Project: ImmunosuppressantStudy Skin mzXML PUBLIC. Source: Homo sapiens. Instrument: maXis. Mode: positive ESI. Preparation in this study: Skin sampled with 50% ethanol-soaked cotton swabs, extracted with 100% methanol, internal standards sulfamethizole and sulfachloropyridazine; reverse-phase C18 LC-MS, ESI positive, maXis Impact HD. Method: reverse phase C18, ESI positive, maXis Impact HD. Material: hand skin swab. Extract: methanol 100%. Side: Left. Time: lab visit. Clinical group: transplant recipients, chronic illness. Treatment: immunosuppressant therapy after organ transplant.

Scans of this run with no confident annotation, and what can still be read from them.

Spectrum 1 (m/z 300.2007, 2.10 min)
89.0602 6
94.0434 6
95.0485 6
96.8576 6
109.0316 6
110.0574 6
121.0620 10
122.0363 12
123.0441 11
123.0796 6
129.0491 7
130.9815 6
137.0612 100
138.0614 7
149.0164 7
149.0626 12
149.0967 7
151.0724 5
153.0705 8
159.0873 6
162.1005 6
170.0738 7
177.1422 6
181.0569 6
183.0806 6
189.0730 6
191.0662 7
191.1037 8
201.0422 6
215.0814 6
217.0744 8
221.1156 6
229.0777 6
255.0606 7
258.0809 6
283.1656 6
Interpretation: Fragments with one fitting formula: 89.0602 C4H9O2+.

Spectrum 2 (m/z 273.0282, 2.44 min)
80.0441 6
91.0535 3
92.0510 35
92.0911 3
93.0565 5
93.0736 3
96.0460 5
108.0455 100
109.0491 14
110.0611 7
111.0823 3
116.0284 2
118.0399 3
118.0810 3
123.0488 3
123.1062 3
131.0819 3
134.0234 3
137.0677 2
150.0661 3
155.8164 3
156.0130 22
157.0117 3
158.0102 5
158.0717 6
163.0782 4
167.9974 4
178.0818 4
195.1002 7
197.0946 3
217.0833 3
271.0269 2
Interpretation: Fragments with one fitting formula: 110.0611 C6H8NO+, 108.0455 C6H6NO+.

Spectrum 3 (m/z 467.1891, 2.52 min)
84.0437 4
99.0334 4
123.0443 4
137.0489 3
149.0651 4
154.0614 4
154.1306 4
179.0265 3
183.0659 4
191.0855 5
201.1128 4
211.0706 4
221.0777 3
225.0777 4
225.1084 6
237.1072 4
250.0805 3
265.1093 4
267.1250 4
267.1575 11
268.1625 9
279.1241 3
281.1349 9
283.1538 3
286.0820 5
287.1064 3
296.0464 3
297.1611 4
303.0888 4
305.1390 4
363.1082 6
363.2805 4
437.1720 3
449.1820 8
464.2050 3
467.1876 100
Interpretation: Best ion formula, uncertain: C21H32NaO10+. This scan alone may not settle the call.

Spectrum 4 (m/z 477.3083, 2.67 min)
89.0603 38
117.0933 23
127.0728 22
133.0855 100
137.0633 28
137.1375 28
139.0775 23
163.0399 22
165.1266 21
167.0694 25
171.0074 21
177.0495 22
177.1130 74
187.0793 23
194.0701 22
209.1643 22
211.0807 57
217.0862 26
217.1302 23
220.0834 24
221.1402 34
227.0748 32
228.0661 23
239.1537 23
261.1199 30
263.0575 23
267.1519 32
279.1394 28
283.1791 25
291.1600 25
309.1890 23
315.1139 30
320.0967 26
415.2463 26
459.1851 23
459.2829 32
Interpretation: Fragments with one fitting formula: 89.0603 C4H9O2+. Often a marker: 89.0603 (polyethylene glycol unit); isomers are possible.

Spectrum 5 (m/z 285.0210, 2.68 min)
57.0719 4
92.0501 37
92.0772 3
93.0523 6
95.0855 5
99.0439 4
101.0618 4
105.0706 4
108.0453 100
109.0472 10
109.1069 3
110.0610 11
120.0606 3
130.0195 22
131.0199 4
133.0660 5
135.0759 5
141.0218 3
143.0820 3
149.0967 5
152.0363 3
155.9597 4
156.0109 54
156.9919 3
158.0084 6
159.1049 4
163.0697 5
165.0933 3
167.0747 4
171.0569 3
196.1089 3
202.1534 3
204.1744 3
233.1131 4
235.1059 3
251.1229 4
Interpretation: [M+H]+ of C10H9ClN4O2S, probably Sulfachloropyridazine, Nc1ccc(S(=O)(=O)Nc2ccc(Cl)nn2)cc1. Class: Benzene and substituted derivatives. Confidence 0.85.
Assigned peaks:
- 156.0109 C6H6NO2S+ (piece *S(=O)(=O)c1ccc(N)cc1)
- 110.0610 C6H8NO+ (loss of C4H2ClN3OS)
- 108.0453 C6H6NO+ (loss of C4H4ClN3OS)
- 92.0501 C6H6N+ (piece *c1ccc(N)cc1)
Ranked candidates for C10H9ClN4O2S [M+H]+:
- Sulfachloropyridazine, Nc1ccc(S(=O)(=O)Nc2ccc(Cl)nn2)cc1 (85%)
- Sulfaclozine, Nc1ccc(S(=O)(=O)Nc2cncc(Cl)n2)cc1 (5%)
- something else (10%)

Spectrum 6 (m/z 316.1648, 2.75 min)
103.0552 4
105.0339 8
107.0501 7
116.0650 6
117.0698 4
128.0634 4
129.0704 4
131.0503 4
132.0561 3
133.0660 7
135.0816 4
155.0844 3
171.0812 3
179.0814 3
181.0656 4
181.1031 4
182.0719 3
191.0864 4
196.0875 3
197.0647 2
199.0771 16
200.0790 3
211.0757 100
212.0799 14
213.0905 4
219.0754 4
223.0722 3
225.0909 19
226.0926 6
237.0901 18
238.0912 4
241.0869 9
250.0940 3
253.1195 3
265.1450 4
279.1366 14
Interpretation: Reads as metal adduct ion. Confidence 0.58.

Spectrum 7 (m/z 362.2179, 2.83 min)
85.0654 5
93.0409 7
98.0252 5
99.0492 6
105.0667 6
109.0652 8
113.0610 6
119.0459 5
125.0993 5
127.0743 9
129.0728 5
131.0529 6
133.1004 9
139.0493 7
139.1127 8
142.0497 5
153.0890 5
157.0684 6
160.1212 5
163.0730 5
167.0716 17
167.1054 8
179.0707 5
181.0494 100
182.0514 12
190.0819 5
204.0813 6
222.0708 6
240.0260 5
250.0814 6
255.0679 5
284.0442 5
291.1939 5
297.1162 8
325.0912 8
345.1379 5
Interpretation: Fragments with one fitting formula: 139.1127 C9H15O+, 133.1004 C10H13+, 109.0652 C7H9O+, 85.0654 C5H9O+.

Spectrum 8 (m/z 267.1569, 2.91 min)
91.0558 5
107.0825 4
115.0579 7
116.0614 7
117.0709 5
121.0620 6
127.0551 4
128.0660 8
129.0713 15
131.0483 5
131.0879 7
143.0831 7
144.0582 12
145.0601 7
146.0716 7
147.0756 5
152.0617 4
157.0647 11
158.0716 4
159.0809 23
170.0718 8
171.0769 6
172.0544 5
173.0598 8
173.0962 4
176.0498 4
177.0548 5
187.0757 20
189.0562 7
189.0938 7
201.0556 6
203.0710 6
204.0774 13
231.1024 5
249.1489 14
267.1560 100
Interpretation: Best ion formula, uncertain: C13H24NaO4+. This scan alone may not settle the call.

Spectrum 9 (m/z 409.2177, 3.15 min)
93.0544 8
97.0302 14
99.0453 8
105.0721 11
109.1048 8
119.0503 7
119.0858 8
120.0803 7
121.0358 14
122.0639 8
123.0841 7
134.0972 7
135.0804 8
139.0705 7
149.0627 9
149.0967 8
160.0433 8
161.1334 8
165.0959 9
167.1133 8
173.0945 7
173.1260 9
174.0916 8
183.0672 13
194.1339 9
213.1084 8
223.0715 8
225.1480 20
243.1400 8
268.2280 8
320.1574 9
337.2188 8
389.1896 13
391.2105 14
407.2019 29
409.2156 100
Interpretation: Fragments with one fitting formula: 161.1334 C12H17+, 149.0967 C10H13O+, 134.0972 C9H12N+, 120.0803 C8H10N+, 119.0858 C9H11+, 93.0544 C3H9O3+. Often a marker: 120.0803 (phenylalanine immonium); isomers are possible.

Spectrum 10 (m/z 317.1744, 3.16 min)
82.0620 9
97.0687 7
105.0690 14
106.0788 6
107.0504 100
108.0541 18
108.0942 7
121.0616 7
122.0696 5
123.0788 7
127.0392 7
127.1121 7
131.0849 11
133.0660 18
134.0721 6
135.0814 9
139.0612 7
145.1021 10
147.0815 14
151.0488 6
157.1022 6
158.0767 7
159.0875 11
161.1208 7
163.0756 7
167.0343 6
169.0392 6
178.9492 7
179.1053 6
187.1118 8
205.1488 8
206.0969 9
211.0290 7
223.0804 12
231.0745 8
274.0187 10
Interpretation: Ion C19H25O4+, likely [M+H]+ of C19H24O4; structure open.

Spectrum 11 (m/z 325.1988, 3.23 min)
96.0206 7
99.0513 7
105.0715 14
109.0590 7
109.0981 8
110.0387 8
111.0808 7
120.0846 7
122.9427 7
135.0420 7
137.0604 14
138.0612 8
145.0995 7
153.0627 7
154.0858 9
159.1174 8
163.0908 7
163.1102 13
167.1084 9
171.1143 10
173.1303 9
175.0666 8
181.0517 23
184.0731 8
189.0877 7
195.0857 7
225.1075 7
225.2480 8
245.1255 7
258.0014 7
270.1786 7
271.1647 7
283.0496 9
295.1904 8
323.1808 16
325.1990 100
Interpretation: Fragments with one fitting formula: 159.1174 C12H15+, 111.0808 C7H11O+.

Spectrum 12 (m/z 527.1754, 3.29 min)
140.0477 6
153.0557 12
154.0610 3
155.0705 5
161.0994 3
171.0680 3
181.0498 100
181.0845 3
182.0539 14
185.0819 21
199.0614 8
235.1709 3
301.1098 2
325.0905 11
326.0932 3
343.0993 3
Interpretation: [M+H]+ of C24H30O13; a weak lead is COc1cc(C(=O)OCC2OC(Oc3cc(OC)c(OC)c(OC)c3)C(O)C(O)C2O)cc(OC)c1O or something close to it. Class: Tannins. Confidence 0.53.
Assigned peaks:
- 325.0905 C15H17O8+
- 199.0614 C9H11O5+
- 185.0819 C9H13O4+
- 181.0498 C9H9O4+
- 155.0705 C8H11O3+
- 153.0557 C8H9O3+
Ranked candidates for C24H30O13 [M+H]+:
- COc1cc(C(=O)OCC2OC(Oc3cc(OC)c(OC)c(OC)c3)C(O)C(O)C2O)cc(OC)c1O (12%)
- COc1cc(OC)c(OC2OC(COC(=O)c3cc(OC)c(O)c(OC)c3)C(O)C(O)C2O)c(OC)c1 (in silico) (4%)
- something else (84%)

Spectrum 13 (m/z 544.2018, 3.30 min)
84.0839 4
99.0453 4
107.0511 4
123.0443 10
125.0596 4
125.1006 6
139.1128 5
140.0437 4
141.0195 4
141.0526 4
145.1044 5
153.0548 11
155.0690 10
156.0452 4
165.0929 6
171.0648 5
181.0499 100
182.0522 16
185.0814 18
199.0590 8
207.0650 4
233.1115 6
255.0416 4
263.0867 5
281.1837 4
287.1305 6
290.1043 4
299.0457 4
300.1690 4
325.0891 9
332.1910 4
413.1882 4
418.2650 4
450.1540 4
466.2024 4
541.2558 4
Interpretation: Ion C24H34NO13+, likely [M+NH4]+ of C24H30O13; structure open. Confidence 0.87.
Assigned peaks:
- 263.0867 C21H11+
- 207.0650 C11H11O4+
- 199.0590 C9H11O5+
- 185.0814 C9H13O4+
- 181.0499 C9H9O4+
- 171.0648 C8H11O4+
- 153.0548 C8H9O3+
- 139.1128 C9H15O+
- 123.0443 C7H7O2+
Ranked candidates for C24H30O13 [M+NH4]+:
- COc1cc(C(=O)OCC2OC(Oc3cc(OC)c(OC)c(OC)c3)C(O)C(O)C2O)cc(OC)c1O (32%)
- something else (68%)

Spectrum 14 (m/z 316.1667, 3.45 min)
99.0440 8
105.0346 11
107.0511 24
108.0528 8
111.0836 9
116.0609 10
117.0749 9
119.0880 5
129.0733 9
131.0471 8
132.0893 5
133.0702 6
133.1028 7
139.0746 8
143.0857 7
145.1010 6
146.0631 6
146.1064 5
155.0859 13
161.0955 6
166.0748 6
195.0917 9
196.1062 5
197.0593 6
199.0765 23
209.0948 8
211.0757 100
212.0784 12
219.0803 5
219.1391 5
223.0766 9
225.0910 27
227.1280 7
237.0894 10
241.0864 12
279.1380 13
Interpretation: Reads as metal adduct ion. Confidence 0.58.

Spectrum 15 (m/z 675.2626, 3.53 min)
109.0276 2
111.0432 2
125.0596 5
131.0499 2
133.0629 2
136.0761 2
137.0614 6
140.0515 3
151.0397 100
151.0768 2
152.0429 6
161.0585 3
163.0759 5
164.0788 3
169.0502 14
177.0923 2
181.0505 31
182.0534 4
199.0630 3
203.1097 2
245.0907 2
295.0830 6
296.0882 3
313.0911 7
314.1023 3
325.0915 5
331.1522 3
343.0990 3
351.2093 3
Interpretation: [M+H]+ of C34H42O14; a weak lead is COc1cc(CC(CO)C(CO)Cc2ccc(OC3OC(COC(=O)c4ccc(O)c(OC)c4)C(O)C(O)C3O)c(OC)c2)ccc1O or something close to it. Class: Lignan glycosides. Confidence 0.55.
Assigned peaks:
- 325.0915 C15H17O8+
- 313.0911 C14H17O8+
- 295.0830 C14H15O7+
- 181.0505 C9H9O4+
- 169.0502 C8H9O4+
- 163.0759 C10H11O2+
- 151.0397 C8H7O3+
- 125.0596 C7H9O2+
Ranked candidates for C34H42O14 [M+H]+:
- COc1cc(CC(CO)C(CO)Cc2ccc(OC3OC(COC(=O)c4ccc(O)c(OC)c4)C(O)C(O)C3O)c(OC)c2)ccc1O (55%)
- something else (45%)

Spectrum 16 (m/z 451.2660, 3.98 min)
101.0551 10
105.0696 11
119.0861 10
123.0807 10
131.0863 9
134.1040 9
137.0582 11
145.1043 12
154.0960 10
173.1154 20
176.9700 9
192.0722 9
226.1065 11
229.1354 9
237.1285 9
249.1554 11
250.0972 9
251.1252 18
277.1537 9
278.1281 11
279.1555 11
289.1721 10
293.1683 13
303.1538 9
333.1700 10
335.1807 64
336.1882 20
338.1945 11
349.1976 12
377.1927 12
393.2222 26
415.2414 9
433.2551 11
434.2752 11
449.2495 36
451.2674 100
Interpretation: Precursor loses H2O to 433.2551. Fragments with one fitting formula: 131.0863 C10H11+, 119.0861 C9H11+, 105.0696 C8H9+.
